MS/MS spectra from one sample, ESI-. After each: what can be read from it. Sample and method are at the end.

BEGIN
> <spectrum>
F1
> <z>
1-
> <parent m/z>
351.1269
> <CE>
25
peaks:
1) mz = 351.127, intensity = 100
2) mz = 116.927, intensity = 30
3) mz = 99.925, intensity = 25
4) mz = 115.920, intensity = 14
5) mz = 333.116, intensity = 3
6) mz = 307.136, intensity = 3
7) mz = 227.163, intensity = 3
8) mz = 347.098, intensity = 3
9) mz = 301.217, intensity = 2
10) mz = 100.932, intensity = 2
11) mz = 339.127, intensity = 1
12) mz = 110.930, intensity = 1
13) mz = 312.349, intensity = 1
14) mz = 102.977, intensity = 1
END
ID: Neutral losses: H2O to 333.116, CO2 to 307.136. No confident formula. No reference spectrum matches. Elutes at 2.5 min.

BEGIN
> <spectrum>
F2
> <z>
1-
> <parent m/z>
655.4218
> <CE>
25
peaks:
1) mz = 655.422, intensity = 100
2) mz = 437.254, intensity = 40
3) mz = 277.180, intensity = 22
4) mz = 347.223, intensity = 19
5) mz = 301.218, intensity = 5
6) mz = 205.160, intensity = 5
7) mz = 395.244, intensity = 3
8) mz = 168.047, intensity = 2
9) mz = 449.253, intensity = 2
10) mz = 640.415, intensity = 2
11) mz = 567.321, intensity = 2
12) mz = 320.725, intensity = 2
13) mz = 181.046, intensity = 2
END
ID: Fragment formulas: 437.254 C24H37O7-, 395.244 C22H35O6-, 347.223 C21H31O4-, 277.180 C17H25O3-, 205.160 C14H21O-. [M-H]- of C39H60O8; a weak lead is CC(C)(C)c1cc(CCC(=O)OCC(CO)(CO)COC(=O)CCc2cc(C(C)(C)C)c(O)c(C(C)(C)C)c2)cc(C(C)(C)C)c1O or something close to it. Likely class: Benzene and substituted derivatives. Elutes at 2.4 min.
Structure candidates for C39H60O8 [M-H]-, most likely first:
  CC(C)(C)c1cc(CCC(=O)OCC(CO)(CO)COC(=O)CCc2cc(C(C)(C)C)c(O)c(C(C)(C)C)c2)cc(C(C)(C)C)c1O: 0.37
  not listed: 0.63

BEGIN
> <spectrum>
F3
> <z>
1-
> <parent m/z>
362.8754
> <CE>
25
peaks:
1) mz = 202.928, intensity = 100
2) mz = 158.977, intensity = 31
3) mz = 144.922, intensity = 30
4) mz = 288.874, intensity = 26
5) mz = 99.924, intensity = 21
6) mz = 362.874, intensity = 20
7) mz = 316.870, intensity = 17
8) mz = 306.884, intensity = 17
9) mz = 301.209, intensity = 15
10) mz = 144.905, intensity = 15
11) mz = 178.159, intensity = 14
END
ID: Likely inorganic or metal-containing ion. Elutes at 2.5 min.

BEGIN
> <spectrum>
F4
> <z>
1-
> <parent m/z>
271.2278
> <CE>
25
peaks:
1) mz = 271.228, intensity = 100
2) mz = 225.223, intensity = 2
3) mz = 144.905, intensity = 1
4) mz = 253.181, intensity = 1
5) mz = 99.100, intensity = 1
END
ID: Neutral losses: CH2O2 to 225.223. Ion formula probably C16H31O3-. Elutes at 2.5 min.

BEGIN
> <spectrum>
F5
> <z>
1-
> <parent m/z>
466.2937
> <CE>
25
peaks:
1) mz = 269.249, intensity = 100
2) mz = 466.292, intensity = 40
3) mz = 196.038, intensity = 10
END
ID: Peaks explained: 269.249 C17H33O2-, 196.038 C5H11NO5P-. Tentatively the lipid LPE 17:0 (C22H46NO7P, [M-H]-). Elutes at 2.6 min.

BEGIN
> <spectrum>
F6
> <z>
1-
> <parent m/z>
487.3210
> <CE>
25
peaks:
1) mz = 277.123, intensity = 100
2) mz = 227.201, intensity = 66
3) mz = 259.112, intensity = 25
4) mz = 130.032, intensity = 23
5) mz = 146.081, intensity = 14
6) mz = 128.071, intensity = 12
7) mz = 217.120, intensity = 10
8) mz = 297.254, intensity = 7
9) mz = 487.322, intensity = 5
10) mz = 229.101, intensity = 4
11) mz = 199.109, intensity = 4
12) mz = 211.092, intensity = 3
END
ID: Candidate ion formulas, none certain: C25H47N2O5S- 0.46. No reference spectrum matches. Elutes at 2.6 min.

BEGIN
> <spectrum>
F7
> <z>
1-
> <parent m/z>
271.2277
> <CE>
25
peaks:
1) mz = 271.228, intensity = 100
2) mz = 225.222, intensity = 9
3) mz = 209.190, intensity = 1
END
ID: Neutral losses: CH2O2 to 225.222. Ion formula C16H31O3-; adduct and structure open. Likely class: Fatty Acyls. This scan alone may not settle the call. Elutes at 2.7 min.

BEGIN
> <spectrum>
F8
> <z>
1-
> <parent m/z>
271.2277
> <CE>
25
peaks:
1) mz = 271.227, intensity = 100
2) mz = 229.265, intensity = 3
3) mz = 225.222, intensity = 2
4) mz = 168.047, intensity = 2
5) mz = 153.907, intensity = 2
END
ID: Neutral losses: CH2O2 to 225.222. Ion formula probably C16H31O3-. Elutes at 2.6 min.

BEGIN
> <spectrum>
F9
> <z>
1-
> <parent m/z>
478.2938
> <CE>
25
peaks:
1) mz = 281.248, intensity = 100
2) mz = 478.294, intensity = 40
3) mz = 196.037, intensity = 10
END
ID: Fragment formulas: 281.248 C18H33O2-, 196.037 C5H11NO5P-. Tentatively the lipid LPE 18:1 (C23H46NO7P, [M-H]-). Elutes at 2.4 min.

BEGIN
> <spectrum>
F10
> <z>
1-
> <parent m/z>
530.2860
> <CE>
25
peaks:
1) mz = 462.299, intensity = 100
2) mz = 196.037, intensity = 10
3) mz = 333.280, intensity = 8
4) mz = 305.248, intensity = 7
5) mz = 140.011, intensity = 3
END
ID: Likely formula C24H48NO8P ([M+Na-2H]-, ion C24H46NNaO8P-). Another ion of the same compound would help confirm this. Elutes at 2.4 min.

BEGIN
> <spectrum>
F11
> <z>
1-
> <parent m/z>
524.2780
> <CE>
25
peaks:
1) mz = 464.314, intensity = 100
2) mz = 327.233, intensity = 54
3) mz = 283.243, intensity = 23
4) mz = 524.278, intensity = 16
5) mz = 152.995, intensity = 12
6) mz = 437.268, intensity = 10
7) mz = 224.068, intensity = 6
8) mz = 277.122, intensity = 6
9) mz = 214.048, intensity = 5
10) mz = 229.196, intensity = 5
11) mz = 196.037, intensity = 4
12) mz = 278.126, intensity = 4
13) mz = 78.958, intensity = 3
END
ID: Main product ions: 327.233 C22H31O2-, 283.243 C21H31-, 277.122 C19H17O2-, 224.068 C7H15NO5P-, 214.048 C5H13NO6P-, 152.995 C3H6O5P-. Ion formula C27H43NO7P-; adduct and structure open. The spectrum may be mixed. Elutes at 2.5 min.

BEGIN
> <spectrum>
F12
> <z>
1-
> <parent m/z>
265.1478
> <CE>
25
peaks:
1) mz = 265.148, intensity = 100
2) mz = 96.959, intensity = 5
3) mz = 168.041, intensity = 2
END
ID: Likely inorganic or metal-containing ion. This scan alone may not settle the call. Elutes at 2.6 min.

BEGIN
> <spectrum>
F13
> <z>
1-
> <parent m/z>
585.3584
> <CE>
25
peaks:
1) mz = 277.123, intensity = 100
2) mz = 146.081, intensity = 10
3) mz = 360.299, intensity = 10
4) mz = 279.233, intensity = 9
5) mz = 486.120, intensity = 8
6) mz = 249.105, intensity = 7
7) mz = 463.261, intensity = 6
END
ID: Ion formula probably C30H53N2O7S-. Elutes at 2.7 min.

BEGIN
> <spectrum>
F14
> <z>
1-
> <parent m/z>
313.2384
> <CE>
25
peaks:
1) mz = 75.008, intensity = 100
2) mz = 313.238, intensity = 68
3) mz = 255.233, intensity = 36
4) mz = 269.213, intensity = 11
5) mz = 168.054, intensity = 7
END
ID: Likely formula C18H34O4 ([M-H]-, ion C18H33O4-). Elutes at 2.6 min.

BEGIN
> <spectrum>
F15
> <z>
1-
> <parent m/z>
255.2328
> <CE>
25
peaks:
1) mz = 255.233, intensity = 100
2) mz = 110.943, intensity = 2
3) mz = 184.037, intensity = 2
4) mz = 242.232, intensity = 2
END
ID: Ion formula probably C16H31O2-. Possibly formed in the source. Elutes at 2.4 min.

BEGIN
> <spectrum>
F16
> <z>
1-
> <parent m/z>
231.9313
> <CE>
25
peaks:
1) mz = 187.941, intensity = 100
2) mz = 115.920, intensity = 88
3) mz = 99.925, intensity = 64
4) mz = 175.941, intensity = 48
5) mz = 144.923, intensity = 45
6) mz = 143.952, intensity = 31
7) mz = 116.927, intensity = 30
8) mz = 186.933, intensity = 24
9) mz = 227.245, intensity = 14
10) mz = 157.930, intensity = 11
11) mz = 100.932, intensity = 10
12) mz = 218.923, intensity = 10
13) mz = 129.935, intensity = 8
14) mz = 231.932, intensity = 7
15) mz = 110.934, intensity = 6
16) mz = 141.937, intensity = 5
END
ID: Likely inorganic or metal-containing ion. Elutes at 2.5 min.

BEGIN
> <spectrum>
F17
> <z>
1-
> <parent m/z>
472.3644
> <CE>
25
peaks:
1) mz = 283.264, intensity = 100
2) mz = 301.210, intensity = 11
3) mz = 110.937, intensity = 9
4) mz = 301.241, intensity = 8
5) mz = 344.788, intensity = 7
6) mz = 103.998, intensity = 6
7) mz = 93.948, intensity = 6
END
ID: Main product ions: 283.264 C18H35O2-, 103.998 C2H2NO4-. Ion formula probably C26H50NO6-. Likely class: Fatty Acyls. Elutes at 2.6 min.

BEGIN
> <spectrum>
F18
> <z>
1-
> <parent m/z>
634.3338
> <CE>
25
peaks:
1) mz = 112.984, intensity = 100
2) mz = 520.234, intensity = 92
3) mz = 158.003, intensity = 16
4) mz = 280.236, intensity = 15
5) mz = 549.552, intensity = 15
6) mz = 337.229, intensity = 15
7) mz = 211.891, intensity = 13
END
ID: Ion formula probably C28H54NNaO11P-. Another ion of the same compound would help confirm this. Elutes at 2.4 min.

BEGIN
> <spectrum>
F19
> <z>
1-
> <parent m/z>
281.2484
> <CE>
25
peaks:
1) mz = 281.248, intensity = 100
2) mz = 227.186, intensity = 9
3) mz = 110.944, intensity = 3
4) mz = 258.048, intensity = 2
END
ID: Ion formula probably C18H33O2-. Possibly formed in the source. Elutes at 2.6 min.

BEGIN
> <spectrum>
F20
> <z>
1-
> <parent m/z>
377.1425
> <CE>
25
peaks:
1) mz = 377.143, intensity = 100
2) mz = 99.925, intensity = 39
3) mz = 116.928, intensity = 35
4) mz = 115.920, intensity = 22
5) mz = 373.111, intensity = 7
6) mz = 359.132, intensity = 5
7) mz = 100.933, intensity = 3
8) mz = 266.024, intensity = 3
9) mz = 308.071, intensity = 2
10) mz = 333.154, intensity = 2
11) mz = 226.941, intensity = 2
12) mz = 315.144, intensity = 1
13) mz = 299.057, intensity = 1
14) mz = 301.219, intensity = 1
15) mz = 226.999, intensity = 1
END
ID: Probably not a sample metabolite as such: iron adduct ion, FeC16H32NO3Cl-. Elutes at 2.7 min.

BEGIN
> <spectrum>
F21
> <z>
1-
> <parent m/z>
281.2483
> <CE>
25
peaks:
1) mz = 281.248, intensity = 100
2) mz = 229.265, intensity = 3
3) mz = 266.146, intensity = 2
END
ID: Ion formula C18H33O2-; adduct and structure open. Possibly formed in the source. Elutes at 2.4 min.

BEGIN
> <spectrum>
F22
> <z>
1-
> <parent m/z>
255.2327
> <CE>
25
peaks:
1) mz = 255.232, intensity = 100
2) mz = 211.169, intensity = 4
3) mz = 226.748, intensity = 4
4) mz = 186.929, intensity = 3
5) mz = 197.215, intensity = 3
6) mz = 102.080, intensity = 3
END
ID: Ion formula probably C16H31O2-. This scan alone may not settle the call. Elutes at 2.5 min.

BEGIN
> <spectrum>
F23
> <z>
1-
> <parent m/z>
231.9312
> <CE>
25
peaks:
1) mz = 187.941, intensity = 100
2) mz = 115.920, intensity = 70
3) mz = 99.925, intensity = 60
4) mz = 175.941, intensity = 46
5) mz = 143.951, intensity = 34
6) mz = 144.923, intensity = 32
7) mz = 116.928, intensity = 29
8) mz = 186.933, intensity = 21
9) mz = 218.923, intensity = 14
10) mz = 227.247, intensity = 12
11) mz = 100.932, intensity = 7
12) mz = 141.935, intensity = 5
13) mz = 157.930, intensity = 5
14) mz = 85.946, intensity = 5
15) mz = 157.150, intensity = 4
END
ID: Likely inorganic or metal-containing ion. Elutes at 2.6 min.

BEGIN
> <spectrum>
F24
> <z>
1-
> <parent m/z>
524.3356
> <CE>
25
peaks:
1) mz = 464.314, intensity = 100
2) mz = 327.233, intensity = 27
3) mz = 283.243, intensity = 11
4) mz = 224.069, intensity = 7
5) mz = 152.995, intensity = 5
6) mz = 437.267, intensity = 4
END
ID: Neutral losses: C2H4O2 to 464.314. Likely formula C24H50NO6P ([M+HCOO]-, ion C25H51NO8P-). Likely class: Glycerophospholipids. Elutes at 2.4 min.

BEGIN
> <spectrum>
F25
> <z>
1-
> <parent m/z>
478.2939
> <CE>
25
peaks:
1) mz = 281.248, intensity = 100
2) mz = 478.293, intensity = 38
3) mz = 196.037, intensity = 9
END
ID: Fragments: 281.248 C18H33O2-, 196.037 C5H11NO5P-. Tentatively the lipid LPE 18:1 (C23H46NO7P, [M-H]-). Elutes at 2.5 min.

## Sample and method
Source: Mus musculus
Instrument: Thermo Q Exactive Plus Orbitrap
Run details: genotype: wild type; material: liver; method: negative mode, reversed phase C18; treatment: 24 h fasting then N-acetylcysteine; time: 3 h NAC; chromatography: Reversed phase; ACQUITY UPLC CSH C18 (100 x 2.1mm,1.7um)
Title: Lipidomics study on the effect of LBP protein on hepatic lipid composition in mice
